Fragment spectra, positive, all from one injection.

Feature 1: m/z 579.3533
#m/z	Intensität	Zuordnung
429.2998	100	C27H41O4+
411.2900	3
287.2004	61	C19H27O2+
269.1900	23	C19H25O+
251.1793	12	C19H23+
241.1950	4
149.1325	3
139.0754	8	C8H11O2+
113.0600	3
73.0290	3
Result: Ion C32H51O9+, likely [M+H]+ of C32H50O9; structure open. Likely class: Steroids and steroid derivatives. Confidence 0.88. tR 5.2 min.

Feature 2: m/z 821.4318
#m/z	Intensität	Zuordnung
821.4308	53	precursor
393.2781	7	C27H37O2+
287.2004	41	C19H27O2+
269.1898	100	C19H25O+
251.1793	54	C19H23+
243.0866	5	C11H15O6+
225.0760	13	C11H13O5+
165.0910	7	C10H13O2+
147.0652	15	C6H11O4+
131.0857	6	C10H11+
129.0547	41	C6H9O3+
115.0392	21	C5H7O3+
97.0288	20	C5H5O2+
95.0496	17	C6H7O+
85.0289	79	C4H5O2+
73.0291	17	C3H5O2+
71.0498	33	C4H7O+
67.0551	5	C5H7+
Result: Ion formula probably C43H65O15+. Confidence 0.87. tR 5.2 min.

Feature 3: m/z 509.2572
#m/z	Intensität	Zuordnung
509.2608	7	precursor
429.2993	100	C27H41O4+ (SO3 lost)
427.2876	4
411.2885	27	C27H39O3+ (H2O4S lost)
393.2801	3
287.2006	17	C19H27O2+
269.1900	12	C19H25O+
251.1790	7	C19H23+
229.1584	6	C16H21O+
211.1488	4
139.0759	4
Result: Ion C27H41O7S+, likely [M+H]+ of C27H40O7S; structure open. Confidence 0.74. tR 5.3 min.
Possible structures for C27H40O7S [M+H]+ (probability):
C=C1CCC2(OC1)OC1CC3C4CC=C5CC(O)CC(OS(=O)(=O)O)C5(C)C4CCC3(C)C1C2C (in silico), p=0.09
C=C1CCC2(OC1)OC1CC3C4CC=C5CC(OS(=O)(=O)O)CC(O)C5(C)C4CCC3(C)C1C2C (in silico), p=0.04
other, p=0.87

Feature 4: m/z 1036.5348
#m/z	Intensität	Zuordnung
707.4025	5	C38H59O12+
575.3578	4	C33H51O8+
561.3430	10
429.3000	100	C27H41O4+
411.2890	28	C27H39O3+
393.2764	3
Result: [M+NH4]+ of C49H78O22; a weak lead is C=C(CCC1(O)OC2CC3C4CC=C5CC(O)CC(OC6OCC(O)C(OC7OCC(O)C(O)C7O)C6OC6OC(C)C(O)C(O)C6O)C5(C)C4CCC3(C)C2C1C)COC1OC(CO)C(O)C(O)C1O or something close to it. Likely class: Steroids and steroid derivatives. Confidence 0.51. tR 5.3 min.

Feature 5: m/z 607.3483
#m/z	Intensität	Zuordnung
445.2942	14	C27H41O5+
427.2841	56	C27H39O4+
409.2736	10	C27H37O3+
397.2735	100	C26H37O3+
359.2227	3
285.1846	21	C19H25O2+
283.1683	9	C19H23O2+
267.1728	5
189.1274	40	C13H17O+
177.1267	5	C12H17O+
147.1169	7	C11H15+
85.0290	3
Result: Ion formula probably C33H51O10+. Confidence 0.81. tR 5.3 min.

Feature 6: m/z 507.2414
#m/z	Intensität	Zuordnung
507.2393	6	precursor
427.2844	100	C27H39O4+ (SO3 lost)
409.2747	15	C27H37O3+ (H2O4S lost)
336.3818	4
331.2275	17	C21H31O3+
229.1587	10	C16H21O+
179.1064	7	C11H15O2+
137.0962	5	C9H13O+
Result: Ion C27H39O7S+, likely [M+H]+ of C27H38O7S; structure open. Confidence 0.73. tR 5.3 min.

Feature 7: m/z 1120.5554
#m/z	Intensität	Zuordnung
939.4583	11	C47H71O19+
675.3741	6	C37H55O11+
577.3314	11
445.2946	68	C27H41O5+
429.3002	6	C27H41O4+
427.2842	56	C27H39O4+
409.2735	28	C27H37O3+
391.2629	7	C27H35O2+
363.1270	5	C15H23O10+
287.2002	48	C19H27O2+
271.2057	4	C19H27O+
269.1898	46	C19H25O+
251.1787	17	C19H23+
241.1951	4	C18H25+
231.0861	100	C10H15O6+
213.0756	4	C10H13O5+
189.0756	4	C8H13O5+
171.0651	62	C8H11O4+
Result: Ion formula probably C53H86NO24+. Confidence 0.59. tR 5.3 min.
Possible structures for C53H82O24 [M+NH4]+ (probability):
Celosin I, CC1OC(OC(=O)C23CCC(C)(C)CC2C2=CCC4C5(C)CC(O)C(OC6OC(C(=O)O)C(O)C(O)C6O)C(C)(C(=O)O)C5CCC4(C)C2(C)CC3)C(OC2OC(C)C(OC3OCC(O)C(O)C3O)C(O)C2O)C(O)C1O, p=0.14
other, p=0.86

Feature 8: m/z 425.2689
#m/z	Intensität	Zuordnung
425.2682	100	precursor
407.2576	16	C27H35O3+ (H2O lost)
327.1956	3	C21H27O3+ (C6H10O lost)
309.1846	5	C21H25O2+
283.1686	12	C19H23O2+
281.1534	6	C19H21O2+
269.1899	8	C19H25O+
267.1743	16	C19H23O+
265.1586	5	C19H21O+
251.1781	5
225.1270	9	C16H17O+
183.1170	3	C14H15+
165.0908	5	C10H13O2+
163.1114	4	C11H15O+
145.1010	5	C11H13+
125.0967	3	C8H13O+
121.0645	3	C8H9O+
107.0859	4	C8H11+
Result: Ion formula probably C27H37O4+. This scan alone may not settle the call. Confidence 0.79. tR 5.4 min.

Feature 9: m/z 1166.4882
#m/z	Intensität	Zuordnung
1166.4830	32	precursor
662.3384	21	C31H52NO14+
644.3236	4
500.2850	100	C25H42NO9+
482.2752	24	C25H40NO8+
464.2636	5	C25H38NO7+
325.0924	4
181.0494	60	C9H9O4+
132.0655	5	C5H10NO3+
Result: Ion C52H80NO28+, likely [2M+NH4]+ of C26H38O14; structure open. This ion alone may not settle the call. Confidence 0.71. tR 5.4 min.

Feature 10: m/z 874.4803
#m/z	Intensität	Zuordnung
839.4419	100	C43H67O16+ (H2O + NH3 lost)
541.3137	5
522.6888	6
429.2985	26	C27H41O4+
411.2881	24	C27H39O3+
393.2814	8
229.1588	7	C16H21O+
189.1011	5
181.1229	11	C11H17O2+
167.1065	6	C10H15O2+
143.8158	5
139.1118	5	C9H15O+
129.0549	11	C6H9O3+
115.0392	5	C5H7O3+
85.0335	4
85.0289	18	C4H5O2+
71.0499	7	C4H7O+
68.9417	4
Result: Ion C43H72NO17+, likely [M+NH4]+ of C43H68O17; structure open. Likely class: Steroids and steroid derivatives. Confidence 0.81. tR 5.4 min.
Possible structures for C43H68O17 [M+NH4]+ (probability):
CC1COC2(CC1O)OC1CC3C4CC=C5CC(O)CC(OC6OCC(O)C(OC7OCC(O)C(O)C7O)C6OC6OC(C)C(O)C(O)C6O)C5(C)C4CCC3(C)C1C2C, p=0.32
CC1OC(OC2C(O)C(C)OC(OC3C(CO)OC(OC4CCC5C(=CCC6C5CCC5(C)C6CC6OC7(CCCCO7)C(C)C65O)C4)C(O)C3O)C2O)C(O)C(O)C1O, p=0.05
other, p=0.63

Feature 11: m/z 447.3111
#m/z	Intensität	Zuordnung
447.3046	4
429.3004	40	C27H41O4+ (H2O lost)
411.2890	3
397.2939	4
359.2571	10	C23H35O3+ (C4H8O2 lost)
287.2316	6
287.2003	100	C19H27O2+
269.1899	34	C19H25O+
251.1785	21
241.1951	8	C18H25+
149.1324	7	C11H17+
139.0753	19	C8H11O2+
113.0596	3
89.0600	5
Result: [M+H]+ of C27H42O5; a weak lead is 27-Hydroxyruscogenin, CC1C2C(CC3C4CC=C5CC(O)CC(O)C5(C)C4CCC32C)OC12CCC(CO)CO2 or something close to it. Likely class: Steroids and steroid derivatives. Confidence 0.52. tR 5.5 min.

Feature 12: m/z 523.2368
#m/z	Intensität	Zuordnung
523.2339	34	precursor
443.2791	100	C27H39O5+ (SO3 lost)
425.2682	14	C27H37O4+ (H2O4S lost)
345.2039	4
336.3611	4
Result: Ion formula probably C27H39O8S+. Confidence 0.51. tR 5.5 min.

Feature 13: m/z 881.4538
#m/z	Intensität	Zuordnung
881.4527	20	precursor
425.2315	5	C26H33O5+
303.1064	6	C13H19O8+
287.2008	7	C19H27O2+
269.1898	100	C19H25O+
251.1793	55	C19H23+
175.0602	23	C7H11O5+
159.0650	9	C7H11O4+
157.1014	5	C12H13+
157.0496	13	C7H9O4+
147.0650	6	C6H11O4+
129.0547	27	C6H9O3+
115.0393	14	C5H7O3+
113.0600	6	C6H9O2+
97.0289	27	C5H5O2+
85.0290	40	C4H5O2+
73.0291	7	C3H5O2+
71.0498	20	C4H7O+
Result: Ion formula probably C45H69O17+. Likely class: Steroids and steroid derivatives. Confidence 0.79. tR 5.5 min.

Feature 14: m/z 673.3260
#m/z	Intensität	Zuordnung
511.2722	16	C27H43O7S+
431.3155	100	C27H43O4+
413.3040	7	C27H41O3+
395.2950	5	C27H39O2+
367.1573	43	C19H27O5S+
299.2375	4	C21H31O+
287.2003	90	C19H27O2+
281.2258	6	C21H29+
269.1898	67	C19H25O+
251.1791	25	C19H23+
181.1222	5	C11H17O2+
149.1321	5	C11H17+
145.0497	6	C6H9O4+
139.0753	7	C8H11O2+
127.0389	7	C6H7O3+
115.0756	7	C6H11O2+
85.0290	20	C4H5O2+
69.0706	5	C5H9+
Result: Ion C33H53O12S+, likely [M+H]+ of C33H52O12S; structure open. Confidence 0.83. tR 5.5 min.

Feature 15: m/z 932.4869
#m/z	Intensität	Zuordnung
916.1712	6
584.8956	7
490.8461	6
427.2804	6
411.2893	100	C27H39O3+
336.3994	9
336.3624	11	C23H46N+
311.2861	5
297.2219	9	C21H29O+
267.1747	20	C19H23O+
153.1173	5
150.8951	5
145.0503	9	C6H9O4+
127.0396	6	C6H7O3+
114.9690	4
85.0291	10	C4H5O2+
67.0151	4
Result: Ion formula probably C45H74NO19+. Confidence 0.64. tR 5.5 min.

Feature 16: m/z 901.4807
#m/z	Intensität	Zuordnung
819.4023	6	C39H63O18+ (C6H10 lost)
616.1714	5
415.3205	58	C27H43O3+
411.2829	5
336.3875	9
283.2421	7	C21H31+
271.2057	100	C19H27O+
253.1960	24	C19H25+
167.1068	16	C10H15O2+
163.0600	15	C6H11O5+
147.0448	11	C9H7O2+
145.0498	69	C6H9O4+
127.0394	39	C6H7O3+
115.0757	9	C6H11O2+
109.0650	10	C7H9O+
97.0289	24	C5H5O2+
85.0290	81	C4H5O2+
63.9411	4
Result: [M+H-H2O]+ of C45H74O19; a weak lead is CC(CCC1(O)OC2CC3C4CC=C5CC(OC6OC(CO)C(OC7OC(CO)C(O)C(O)C7O)C(O)C6O)CCC5(C)C4CCC3(C)C2C1C)COC1OC(CO)C(O)C(O)C1O or something close to it. Likely class: Steroids and steroid derivatives. Confidence 0.53. tR 5.6 min.
Possible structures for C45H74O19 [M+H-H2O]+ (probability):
Melongoside O, CC(CCC1(O)OC2CC3C4CC=C5CC(OC6OC(CO)C(O)C(OC7OC(CO)C(O)C(O)C7O)C6O)CCC5(C)C4CCC3(C)C2C1C)COC1OC(CO)C(O)C(O)C1O, p=0.17
CC(CO)CCC1(O)OC2CC3C4CC=C5CC(OC6OC(CO)C(OC7OC(CO)C(O)C(O)C7OC7OC(CO)C(O)C(O)C7O)C(O)C6O)CCC5(C)C4CCC3(C)C2C1C, p=0.10
CC(CCC1(O)OC2CC3C4CC=C5CC(OC6OC(CO)C(OC7OC(CO)C(O)C(O)C7O)C(O)C6O)CCC5(C)C4CCC3(C)C2C1C)COC1OC(CO)C(O)C(O)C1O, p=0.07
CC(CCC1(O)OC2CC3C4CC=C5CC(OC6OC(CO)C(O)C(O)C6OC6OC(CO)C(O)C(O)C6O)CCC5(C)C4CCC3(C)C2C1C)COC1OC(CO)C(O)C(O)C1O, p=0.06
other, p=0.60

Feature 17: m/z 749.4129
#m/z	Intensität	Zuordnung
749.4105	36	precursor
287.2013	29	C19H27O2+
269.1899	100	C19H25O+
251.1790	50	C19H23+
225.0741	7
189.0757	74	C8H13O5+
175.1119	6	C12H15O+
171.0653	53	C8H11O4+
133.0501	7	C5H9O4+
131.0859	8	C10H11+
129.0547	44	C6H9O3+
115.0391	9	C5H7O3+
113.0599	15	C6H9O2+
111.0443	26	C6H7O2+
97.0288	11	C5H5O2+
85.0289	12	C4H5O2+
83.0498	15	C5H7O+
69.0343	11	C4H5O+
Result: [M+H]+ of C40H60O13; a weak lead is C=C1CCC2(OC1)OC1CC3C4CC=C5CC(O)CC(OC6OCC(O)C(O)C6OC6OC(C)C(O)C(OC(C)=O)C6O)C5(C)C4CCC3(C)C1C2C or something close to it. Likely class: Steroids and steroid derivatives. Confidence 0.50. tR 5.6 min.
Possible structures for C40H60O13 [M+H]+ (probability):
C=C1CCC2(OC1)OC1CC3C4CC=C5CC(O)CC(OC6OCC(O)C(O)C6OC6OC(C)C(O)C(OC(C)=O)C6O)C5(C)C4CCC3(C)C1C2C, p=0.18
other, p=0.82

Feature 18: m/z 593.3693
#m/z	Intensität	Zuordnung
593.3705	5	precursor
431.3152	46	C27H43O4+
413.3049	7	C27H41O3+
395.2940	7	C27H39O2+
299.2362	6	C21H31O+
287.2006	89	C19H27O2+
269.1898	100	C19H25O+
251.1796	36	C19H23+
241.1943	6	C18H25+
175.1114	10	C12H15O+
173.0964	12	C12H13O+
167.1062	10	C10H15O2+
155.0854	15	C12H11+
145.1012	6	C11H13+
115.0757	15	C6H11O2+
109.0651	7	C7H9O+
85.0291	12	C4H5O2+
69.0706	8	C5H9+
Result: Ion C33H53O9+, likely [M+H]+ of C33H52O9; structure open. Likely class: Steroids and steroid derivatives. Confidence 0.73. tR 5.6 min.

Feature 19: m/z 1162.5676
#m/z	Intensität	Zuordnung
747.1289	9
445.2943	15	C27H41O5+
427.2862	27	C27H39O4+
409.2724	11	C27H37O3+
287.2005	13	C19H27O2+
273.0958	8	C12H17O7+
269.1904	27	C19H25O+
251.1790	13	C19H23+
231.0858	94	C10H15O6+
175.0601	42	C7H11O5+
171.0652	28	C8H11O4+
157.0495	21	C7H9O4+
153.0547	100	C8H9O3+
129.0551	13	C6H9O3+
115.0388	8	C5H7O3+
111.0443	92	C6H7O2+
97.0287	17	C5H5O2+
83.0497	41	C5H7O+
Result: Ion formula probably C55H88NO25+. This ion alone may not settle the call. Confidence 0.82. tR 5.7 min.

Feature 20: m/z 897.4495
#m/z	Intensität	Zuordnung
747.1492	6
659.4866	5
539.5043	5
411.2895	100	C27H39O3+
330.2380	4
297.2212	10	C21H29O+
267.1742	68	C19H23O+
216.8394	4
190.1121	4
167.1067	8	C10H15O2+
145.0496	12	C6H9O4+
127.0395	6	C6H7O3+
120.8847	4
97.0288	4	C5H5O2+
85.0289	12	C4H5O2+
70.9563	4
69.0708	5	C5H9+
Result: Ion formula probably C45H69O18+. This ion alone may not settle the call. Confidence 0.50. tR 5.7 min.

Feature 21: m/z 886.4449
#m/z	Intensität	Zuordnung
812.3721	17	C39H58NO17+ (C4H10O lost)
794.3596	37
776.3439	9
648.2979	14	C30H48O15+•
573.8047	4
489.5339	4
442.4528	4
314.1964	4	C16H28NO5+
296.1852	28	C16H26NO4+
278.1755	13	C16H24NO3+
262.1818	5
260.1650	31	C16H22NO2+
236.1638	10	C14H22NO2+
230.1536	20	C15H20NO+
191.0701	100	C11H11O3+
144.9448	4
85.0288	9	C4H5O2+
71.0498	5	C4H7O+
Result: Ion formula probably C43H68NO18+. This scan alone may not settle the call. Confidence 0.86. tR 5.7 min.

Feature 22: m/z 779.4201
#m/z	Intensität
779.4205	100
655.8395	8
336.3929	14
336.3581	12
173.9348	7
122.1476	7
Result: Composition C41H63O14+; not identified further. This scan alone may not settle the call. tR 5.9 min.

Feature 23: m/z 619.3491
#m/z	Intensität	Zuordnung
619.3408	5	precursor
461.2529	8	C26H37O7+
443.2444	5	C26H35O6+
427.2846	28	C27H39O4+
409.2734	17	C27H37O3+
287.2001	25	C19H27O2+
269.1898	100	C19H25O+
253.1950	5	C19H25+
251.1792	59	C19H23+
241.1957	12	C18H25+
175.0600	53	C7H11O5+
157.1012	5	C12H13+
157.0496	39	C7H9O4+
145.1010	7	C11H13+
115.0392	38	C5H7O3+
97.0288	33	C5H5O2+
85.0290	5	C4H5O2+
69.0342	10	C4H5O+
Result: Ion C34H51O10+, likely [M+H]+ of C34H50O10; structure open. Likely class: Steroids and steroid derivatives. Confidence 0.86. tR 6.0 min.

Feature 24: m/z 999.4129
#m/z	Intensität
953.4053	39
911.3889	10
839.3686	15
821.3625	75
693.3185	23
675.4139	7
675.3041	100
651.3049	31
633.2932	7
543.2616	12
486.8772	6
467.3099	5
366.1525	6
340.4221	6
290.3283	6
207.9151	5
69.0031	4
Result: Neutral losses: CH2O2 to 953.4053, C12H20O10 to 675.3041. Formula: undetermined. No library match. tR 6.0 min.

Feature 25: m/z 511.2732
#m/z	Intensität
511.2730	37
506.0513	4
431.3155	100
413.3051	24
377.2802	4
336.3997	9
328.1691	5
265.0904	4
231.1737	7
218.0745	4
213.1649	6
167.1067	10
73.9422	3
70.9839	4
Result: Neutral losses: SO3 to 431.3155. Ranked ion formulas (unconfirmed): C28H39N4O3S+ (score 0.09, explains 78%). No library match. tR 6.0 min.

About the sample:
Species: Albuca bracteata
Instrument: Orbitrap Fusion
Study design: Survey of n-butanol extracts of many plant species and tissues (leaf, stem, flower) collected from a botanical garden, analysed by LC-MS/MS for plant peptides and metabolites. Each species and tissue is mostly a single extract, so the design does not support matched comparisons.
Setting: botanical garden, adult live plants
Material: leaf
Project: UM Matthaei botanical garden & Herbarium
